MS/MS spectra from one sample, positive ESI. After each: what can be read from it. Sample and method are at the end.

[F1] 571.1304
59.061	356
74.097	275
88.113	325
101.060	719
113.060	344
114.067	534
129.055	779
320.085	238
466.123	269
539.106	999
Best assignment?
Neutral losses: CH4O to 539.106. Small ions: 88.113 C5H14N+, 74.097 C4H12N+, 59.061 C2H7N2+. Tentative formulas, best first: C19H24N8O11P+ (score 0.48, explains 96%). Retention time: 44 s.

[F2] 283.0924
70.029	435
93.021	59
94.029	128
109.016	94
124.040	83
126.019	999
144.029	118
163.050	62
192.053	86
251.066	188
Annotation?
Likely formula C12H14N2O6 ([M+H]+, ion C12H15N2O6+). Retention time: 44 s.
Annotated peaks: 251.066 = C11H11N2O5+ loss of CH4O; 163.050 = C8H7N2O2+ loss of C4H8O4; 144.029 = C5H6NO4+ loss of C7H9NO2; 126.019 = C5H4NO3+ loss of C7H11NO3; 124.040 = C6H6NO2+ loss of C6H9NO4; 94.029 = C5H4NO+ loss of C7H11NO5; 70.029 = C3H4NO+

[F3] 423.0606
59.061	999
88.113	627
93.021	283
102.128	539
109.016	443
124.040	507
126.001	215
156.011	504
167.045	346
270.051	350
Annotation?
Small ions: 102.128 C6H16N+, 88.113 C5H14N+, 59.061 C2H7N2+. Retention time: 45 s.

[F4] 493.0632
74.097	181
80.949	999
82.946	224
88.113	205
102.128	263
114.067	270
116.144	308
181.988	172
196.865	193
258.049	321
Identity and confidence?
Small ions: 116.144 C7H18N+, 102.128 C6H16N+, 88.113 C5H14N+, 74.097 C4H12N+. Retention time: 43 s.

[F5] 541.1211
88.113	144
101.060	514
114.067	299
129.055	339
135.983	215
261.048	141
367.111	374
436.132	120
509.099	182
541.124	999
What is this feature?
Neutral losses: CH4O to 509.099. Small ions: 88.113 C5H14N+. Retention time: 41 s.

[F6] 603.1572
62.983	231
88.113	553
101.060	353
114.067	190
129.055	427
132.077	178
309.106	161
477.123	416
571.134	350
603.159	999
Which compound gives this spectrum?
Neutral losses: CH4O to 571.134. Small ions: 88.113 C5H14N+. Retention time: 43 s.

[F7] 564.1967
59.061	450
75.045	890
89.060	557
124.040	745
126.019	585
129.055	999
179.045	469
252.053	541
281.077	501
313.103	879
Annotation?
Small ions: 126.019 C5H4NO3+, 89.060 C4H9O2+, 75.045 C3H7O2+, 59.061 C2H7N2+. Retention time: 42 s.

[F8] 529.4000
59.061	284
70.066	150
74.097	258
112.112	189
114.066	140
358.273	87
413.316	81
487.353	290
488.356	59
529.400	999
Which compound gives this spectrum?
Likely formula C32H53N2O4 ([M]+, ion C32H53N2O4+). Retention time: 42 s.
Annotated peaks: 529.400 = precursor; 487.353 = C29H47N2O4+ loss of C3H6; 413.316 = C26H41N2O2+ loss of C6H12O2; 358.273 = C23H36NO2+ loss of C9H17NO2; 112.112 = C7H14N+; 74.097 = C4H12N+; 70.066 = C4H8N+; 59.061 = C2H7N2+
Structure candidates, most likely first: Rocuronium, C=CC[N+]1(C2CC3C4CCC5CC(O)C(N6CCOCC6)CC5(C)C4CCC3(C)C2OC(C)=O)CCCC1 as [M]+, p=0.30; C=CC[N+]1(C2CC3C4CCC5CC(OC(C)=O)C(N6CCOCC6)CC5(C)C4CCC3(C)C2O)CCCC1 as [M]+, p=0.27; C=CC[N+]1(C2(N3CCOCC3)CC3(C)C(CCC4C3CCC3(C)C(OC(C)=O)CCC43)CC2O)CCCC1 as [M]+, p=0.05; C=CCC1CCCN1C1CC2C3CCC4CC(O)C(N5CCOCC5)CC4(C)C3CCC2(C)C1OC(C)=O as [M+H]+, p=0.04; none of these, p=0.34

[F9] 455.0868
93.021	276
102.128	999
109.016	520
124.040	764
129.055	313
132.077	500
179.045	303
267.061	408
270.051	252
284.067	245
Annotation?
Small ions: 102.128 C6H16N+. Tentative formulas, best first: C17H19N4O9S+ (score 0.26, explains 100%). Retention time: 40 s.

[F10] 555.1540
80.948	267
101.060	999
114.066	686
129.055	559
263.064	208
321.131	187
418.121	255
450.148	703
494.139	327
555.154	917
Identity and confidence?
Not annotated. Retention time: 44 s.

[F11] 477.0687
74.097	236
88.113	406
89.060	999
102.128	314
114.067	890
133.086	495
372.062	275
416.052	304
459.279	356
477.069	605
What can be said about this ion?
Small ions: 102.128 C6H16N+, 89.060 C4H9O2+, 88.113 C5H14N+, 74.097 C4H12N+. Retention time: 43 s.

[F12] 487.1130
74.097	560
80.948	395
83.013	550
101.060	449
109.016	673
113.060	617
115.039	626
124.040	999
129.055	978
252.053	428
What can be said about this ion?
Small ions: 115.039 C5H7O3+, 83.013 C4H3O2+, 74.097 C4H12N+. Retention time: 42 s.

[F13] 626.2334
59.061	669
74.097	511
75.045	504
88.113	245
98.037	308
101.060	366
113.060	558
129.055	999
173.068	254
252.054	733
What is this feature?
Small ions: 88.113 C5H14N+, 75.045 C3H7O2+, 74.097 C4H12N+, 59.061 C2H7N2+. Retention time: 45 s.

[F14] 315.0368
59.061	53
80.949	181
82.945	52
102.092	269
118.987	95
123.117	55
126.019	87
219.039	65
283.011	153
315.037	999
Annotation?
Ion formula probably C7H18NaO8P2+. This scan alone may not settle the call. Retention time: 40 s.

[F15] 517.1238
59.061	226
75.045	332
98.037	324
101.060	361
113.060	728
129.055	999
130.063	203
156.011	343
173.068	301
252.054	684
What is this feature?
Small ions: 75.045 C3H7O2+, 59.061 C2H7N2+. Retention time: 42 s.

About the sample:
Source: Homo sapiens
Study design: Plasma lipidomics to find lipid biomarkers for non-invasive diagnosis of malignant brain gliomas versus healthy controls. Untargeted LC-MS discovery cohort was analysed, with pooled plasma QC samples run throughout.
Material: plasma
Extract: chloroform/methanol (2:1)
Dataset: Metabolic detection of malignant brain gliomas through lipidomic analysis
